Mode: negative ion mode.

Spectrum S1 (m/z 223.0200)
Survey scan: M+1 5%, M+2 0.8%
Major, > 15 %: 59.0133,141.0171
Likely salt cluster ion: C6H9O6Na2-. Estimated probability 0.97. Observed at 1187 s.

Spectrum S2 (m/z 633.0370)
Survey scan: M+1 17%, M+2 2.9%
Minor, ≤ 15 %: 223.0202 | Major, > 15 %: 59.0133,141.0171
Likely salt cluster ion: C16H24O16Na7-. Estimated probability 0.83. Observed at 1190 s.

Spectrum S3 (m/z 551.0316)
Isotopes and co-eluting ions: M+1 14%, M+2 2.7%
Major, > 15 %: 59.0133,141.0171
Likely salt cluster ion: C14H21O14Na6-. Estimated probability 0.94. Observed at 1192 s.

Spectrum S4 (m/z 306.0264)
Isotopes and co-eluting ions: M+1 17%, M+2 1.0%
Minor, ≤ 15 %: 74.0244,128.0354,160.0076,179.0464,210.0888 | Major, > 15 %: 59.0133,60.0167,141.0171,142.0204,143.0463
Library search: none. No confident formula. Low-mass fragments fit 143.0463 C5H7N2O3-, 59.0133 C2H3O2-. Observed at 1193 s.

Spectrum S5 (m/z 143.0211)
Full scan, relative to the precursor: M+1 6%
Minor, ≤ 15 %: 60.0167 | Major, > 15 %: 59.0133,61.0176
Ion formula probably C3H3N4O3-. Estimated probability 0.58. Observed at 1193 s.

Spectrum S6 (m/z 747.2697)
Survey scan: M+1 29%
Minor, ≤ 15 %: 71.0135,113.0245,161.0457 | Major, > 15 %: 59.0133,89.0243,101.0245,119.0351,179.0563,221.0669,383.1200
Ion formula probably C28H47N2O21-. Estimated probability 0.62. Observed at 1196 s.
Fragment ions: 59.0133 C2H3O2-; 71.0135 C3H3O2-; 89.0243 C3H5O3-; 101.0245 C4H5O3-; 113.0245 C5H5O3-; 119.0351 C4H7O4-; 161.0457 C6H9O5-; 179.0563 C6H11O6-; 221.0669 C8H13O7-
Structure candidates for C28H48N2O21 [M-H]-, most likely first: Glycan Man2a, CC(=O)NC1C(O)OC(CO)C(OC2OC(CO)C(OC3OC(COC4OC(CO)C(O)C(O)C4O)C(O)C(O)C3O)C(O)C2NC(C)=O)C1O, p=0.13; CC(=O)NC1C(O)OC(COC2OC(CO)C(OC3OC(COC4OC(CO)C(O)C(O)C4O)C(O)C(O)C3O)C(O)C2NC(C)=O)C(O)C1O (in silico), p=0.06; CC(=O)NC1C(O)OC(CO)C(OC2OC(CO)C(OC3OC(CO)C(OC4OC(CO)C(O)C(O)C4O)C(O)C3O)C(O)C2NC(C)=O)C1O, p=0.05; none of these, p=0.76

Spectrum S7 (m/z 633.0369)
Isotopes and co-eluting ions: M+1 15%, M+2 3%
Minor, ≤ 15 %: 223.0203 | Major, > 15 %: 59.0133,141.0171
Likely salt cluster ion: C16H24O16Na7-. Estimated probability 0.83. Observed at 1198 s.

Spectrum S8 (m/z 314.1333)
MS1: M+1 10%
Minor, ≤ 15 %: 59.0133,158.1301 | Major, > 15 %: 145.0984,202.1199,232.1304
Likely formula C10H21N3O4 ([M-H+HCOONa]-, ion C11H21N3NaO6-). This ion alone may not settle the call. Estimated probability 0.70. Observed at 1198 s.
Fragment ions: 59.0133 C2H3O2-; 145.0984 C6H13N2O2-; 158.1301 C7H16N3O-; 202.1199 C8H16N3O3-; 232.1304 C9H18N3O4-

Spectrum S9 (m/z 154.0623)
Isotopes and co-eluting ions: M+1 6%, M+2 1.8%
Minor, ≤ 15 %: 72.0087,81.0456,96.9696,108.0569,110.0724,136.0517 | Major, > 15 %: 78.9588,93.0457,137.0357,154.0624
Ion formula C6H8N3O2-; adduct and structure open. Class: Carboxylic acids and derivatives. Estimated probability 1.00. Observed at 1199 s.
Fragment ions: 72.0087 C2H2NO2-; 81.0456 C4H5N2-; 93.0457 C5H5N2-; 108.0569 C5H6N3-; 110.0724 C5H8N3-; 136.0517 C6H6N3O-; 137.0357 C6H5N2O2-; 154.0624 precursor

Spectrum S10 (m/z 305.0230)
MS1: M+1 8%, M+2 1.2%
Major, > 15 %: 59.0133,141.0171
Likely salt cluster ion: C8H12O8Na3-. Estimated probability 0.97. Observed at 1199 s.

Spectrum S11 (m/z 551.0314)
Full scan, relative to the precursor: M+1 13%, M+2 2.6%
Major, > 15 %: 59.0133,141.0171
Likely salt cluster ion: C14H21O14Na6-. Estimated probability 0.94. Observed at 1200 s.

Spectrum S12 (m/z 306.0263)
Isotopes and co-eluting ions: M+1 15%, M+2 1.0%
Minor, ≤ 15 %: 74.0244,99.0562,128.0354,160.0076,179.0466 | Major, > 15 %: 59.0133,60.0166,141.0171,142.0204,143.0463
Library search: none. No confident formula. Low-mass fragments fit 143.0463 C5H7N2O3-, 59.0133 C2H3O2-. Observed at 1200 s.

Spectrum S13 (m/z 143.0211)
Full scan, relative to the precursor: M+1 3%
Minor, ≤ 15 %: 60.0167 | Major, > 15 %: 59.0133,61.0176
Ion formula probably C3H3N4O3-. Estimated probability 0.58. Observed at 1201 s.

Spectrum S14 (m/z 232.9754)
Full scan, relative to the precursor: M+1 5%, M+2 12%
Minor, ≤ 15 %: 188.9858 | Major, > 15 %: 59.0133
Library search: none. Candidate ion formulas, none certain: C7H5O7S-, score 0.52. If right, neutral C7H6O7S, [M-H]-. Low-mass fragments fit 59.0133 C2H3O2-. Observed at 1202 s.

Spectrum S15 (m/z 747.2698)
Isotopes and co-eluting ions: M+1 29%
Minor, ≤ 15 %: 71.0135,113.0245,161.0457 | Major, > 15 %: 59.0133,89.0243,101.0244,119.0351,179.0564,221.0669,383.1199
Ion formula probably C28H47N2O21-. Estimated probability 0.62. Observed at 1203 s.
Fragment ions: 59.0133 C2H3O2-; 71.0135 C3H3O2-; 89.0243 C3H5O3-; 101.0244 C4H5O3-; 113.0245 C5H5O3-; 119.0351 C4H7O4-; 161.0457 C6H9O5-; 179.0564 C6H11O6-; 221.0669 C8H13O7-
Structure candidates for C28H48N2O21 [M-H]-, most likely first: Glycan Man2a, CC(=O)NC1C(O)OC(CO)C(OC2OC(CO)C(OC3OC(COC4OC(CO)C(O)C(O)C4O)C(O)C(O)C3O)C(O)C2NC(C)=O)C1O, p=0.13; CC(=O)NC1C(O)OC(COC2OC(CO)C(OC3OC(COC4OC(CO)C(O)C(O)C4O)C(O)C(O)C3O)C(O)C2NC(C)=O)C(O)C1O (in silico), p=0.06; CC(=O)NC1C(O)OC(CO)C(OC2OC(CO)C(OC3OC(CO)C(OC4OC(CO)C(O)C(O)C4O)C(O)C3O)C(O)C2NC(C)=O)C1O, p=0.05; none of these, p=0.76

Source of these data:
Source: Mus musculus
Instrument: Thermo Exactive Plus Orbitrap
Method: HILIC, negative mode
Genotype: wild type
Material: bone marrow-derived macrophages
Treatment: cystine starvation
Time: 9 h
Sample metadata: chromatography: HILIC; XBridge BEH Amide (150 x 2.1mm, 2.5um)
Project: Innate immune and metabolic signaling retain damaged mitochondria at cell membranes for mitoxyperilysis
